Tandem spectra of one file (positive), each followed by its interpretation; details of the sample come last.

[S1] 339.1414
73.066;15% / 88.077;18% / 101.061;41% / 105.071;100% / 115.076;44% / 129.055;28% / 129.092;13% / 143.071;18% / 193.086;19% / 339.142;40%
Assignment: Likely formula C15H24O7 ([M+Na]+, ion C15H24NaO7+). This ion alone may not settle the call. Estimated probability 0.75. Observed at 10.9 min.
Annotated peaks: 73.066 C4H9O+; 101.061 C5H9O2+; 105.071 C8H9+; 115.076 C6H11O2+; 129.055 C6H9O3+; 129.092 C7H13O2+; 193.086 C11H13O3+; 339.142 C15H24NaO7+ (precursor)

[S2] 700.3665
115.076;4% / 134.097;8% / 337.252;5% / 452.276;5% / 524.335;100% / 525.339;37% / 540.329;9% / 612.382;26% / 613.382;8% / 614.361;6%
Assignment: Tentative composition C36H55NNaO11+. This ion alone may not settle the call. Estimated probability 0.66. Observed at 10.9 min.
Annotated peaks: 115.076 C6H11O2+; 134.097 C9H12N+; 524.335 C30H47NNaO5+

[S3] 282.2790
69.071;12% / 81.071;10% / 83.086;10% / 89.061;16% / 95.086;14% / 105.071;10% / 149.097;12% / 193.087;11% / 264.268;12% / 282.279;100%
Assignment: Composition C18H36NO+; not identified further. Estimated probability 0.90. Observed at 10.9 min.
Annotated peaks: 69.071 C5H9+; 81.071 C6H9+; 83.086 C6H11+; 95.086 C7H11+; 105.071 C8H9+; 264.268 C18H34N+ (H2O lost); 282.279 C18H36NO+ (precursor)

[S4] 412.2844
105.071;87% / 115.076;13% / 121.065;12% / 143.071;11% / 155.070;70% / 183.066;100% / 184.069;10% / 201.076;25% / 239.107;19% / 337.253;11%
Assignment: Tentative composition C26H38NO3+. Estimated probability 0.72. Observed at 10.9 min.
Annotated peaks: 105.071 C8H9+; 115.076 C6H11O2+; 121.065 C8H9O+; 155.070 C8H11O3+; 239.107 C16H15O2+; 337.253 C24H33O+ (C2H5NO2 lost)

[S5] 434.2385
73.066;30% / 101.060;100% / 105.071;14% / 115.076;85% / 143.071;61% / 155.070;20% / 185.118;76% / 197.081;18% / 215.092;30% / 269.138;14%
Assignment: Ranked ion formulas (unconfirmed): C20H36NO9+ (score 0.58, explains 97%). The first would be C20H32O9 as [M+NH4]+. If C20H36NO9+: fragment formulas: 269.138 C14H21O5+, 215.092 C10H15O5+, 197.081 C10H13O4+, 185.118 C10H17O3+, 155.070 C8H11O3+, 115.076 C6H11O2+, 105.071 C8H9+, 101.060 C5H9O2+, 73.066 C4H9O+. Observed at 10.9 min.

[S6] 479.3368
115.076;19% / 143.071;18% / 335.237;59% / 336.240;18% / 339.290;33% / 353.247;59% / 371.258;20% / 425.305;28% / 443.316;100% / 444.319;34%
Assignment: Likely formula C28H46O6 ([M+H]+, ion C28H47O6+). Observed at 10.9 min.

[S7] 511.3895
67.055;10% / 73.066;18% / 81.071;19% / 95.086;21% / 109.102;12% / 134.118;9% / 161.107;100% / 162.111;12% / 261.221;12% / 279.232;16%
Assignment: Tentative composition C32H51N2O3+. Estimated probability 0.53. Observed at 11.0 min.
Annotated peaks: 67.055 C5H7+; 73.066 C4H9O+; 81.071 C6H9+; 95.086 C7H11+; 109.102 C8H13+; 134.118 C6H16NO2+; 161.107 C10H13N2+; 261.221 C18H29O+; 279.232 C18H31O2+

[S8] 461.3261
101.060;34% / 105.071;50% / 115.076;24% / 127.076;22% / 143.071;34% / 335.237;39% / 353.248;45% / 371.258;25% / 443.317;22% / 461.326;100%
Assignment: Precursor loses H2O to 443.317. Small ions: 105.071 C8H9+, 101.060 C5H9O2+. Observed at 11.0 min.

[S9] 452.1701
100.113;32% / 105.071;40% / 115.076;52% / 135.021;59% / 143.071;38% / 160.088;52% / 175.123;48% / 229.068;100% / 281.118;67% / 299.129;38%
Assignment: Small ions: 105.071 C8H9+, 100.113 C6H14N+. Observed at 11.0 min.

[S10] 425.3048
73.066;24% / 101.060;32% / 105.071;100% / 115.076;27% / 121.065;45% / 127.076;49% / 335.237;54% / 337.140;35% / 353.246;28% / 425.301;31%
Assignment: Tentative composition C28H41O3+. This ion alone may not settle the call. Estimated probability 0.86. Observed at 11.0 min.
Annotated peaks: 73.066 C4H9O+; 101.060 C5H9O2+; 105.071 C8H9+; 115.076 C6H11O2+; 121.065 C8H9O+; 127.076 C7H11O2+; 335.237 C24H31O+ (C4H10O2 lost)

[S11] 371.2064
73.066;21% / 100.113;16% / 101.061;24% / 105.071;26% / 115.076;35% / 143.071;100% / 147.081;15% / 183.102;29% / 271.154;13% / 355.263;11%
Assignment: Small ions: 105.071 C8H9+, 101.061 C5H9O2+, 100.113 C6H14N+, 73.066 C4H9O+. Observed at 11.0 min.

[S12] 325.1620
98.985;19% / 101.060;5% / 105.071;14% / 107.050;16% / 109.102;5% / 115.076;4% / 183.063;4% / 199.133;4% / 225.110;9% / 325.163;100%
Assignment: Small ions: 109.102 C8H13+, 107.050 C7H7O+, 105.071 C8H9+, 101.060 C5H9O2+. Observed at 11.0 min.

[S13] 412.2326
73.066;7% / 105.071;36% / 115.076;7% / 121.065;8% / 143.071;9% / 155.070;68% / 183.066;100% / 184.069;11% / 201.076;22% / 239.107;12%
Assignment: Tentative composition C21H34NO7+. Estimated probability 0.77. Observed at 11.0 min.
Annotated peaks: 73.066 C4H9O+; 105.071 C8H9+; 115.076 C6H11O2+; 121.065 C8H9O+; 155.070 C8H11O3+; 183.066 C9H11O4+; 201.076 C9H13O5+

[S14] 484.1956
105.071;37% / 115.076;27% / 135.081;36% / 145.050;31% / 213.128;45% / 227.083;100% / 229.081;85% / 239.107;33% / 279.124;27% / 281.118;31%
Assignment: Likely formula C26H29NO8 ([M+H]+, ion C26H30NO8+). Estimated probability 0.74. Observed at 11.0 min.
Annotated peaks: 105.071 C8H9+; 115.076 C6H11O2+; 135.081 C9H11O+; 145.050 C6H9O4+; 213.128 C15H17O+; 239.107 C16H15O2+; 279.124 C15H19O5+; 281.118 C18H17O3+

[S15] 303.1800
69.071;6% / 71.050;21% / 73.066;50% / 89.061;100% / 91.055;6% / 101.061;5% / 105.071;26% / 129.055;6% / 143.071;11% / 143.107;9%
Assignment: Tentative composition C15H27O6+. Estimated probability 0.56. Observed at 11.0 min.
Annotated peaks: 69.071 C5H9+; 71.050 C4H7O+; 73.066 C4H9O+; 89.061 C4H9O2+; 91.055 C7H7+; 101.061 C5H9O2+; 105.071 C8H9+; 129.055 C6H9O3+; 143.107 C8H15O2+

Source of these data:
Organism: Fusarium fujikuroi
Mass spectrometer: Q Exactive
Sample metadata: material: culture extract; medium: high-nitrogen ICI medium (60 mM NH4NO3); treatment: conditioned medium of R. solanacearum ΔrmyA mutant (no ralsolamycin)
Project: Fusarium
Tags: Co-Culture 10% ICI 100% ICI
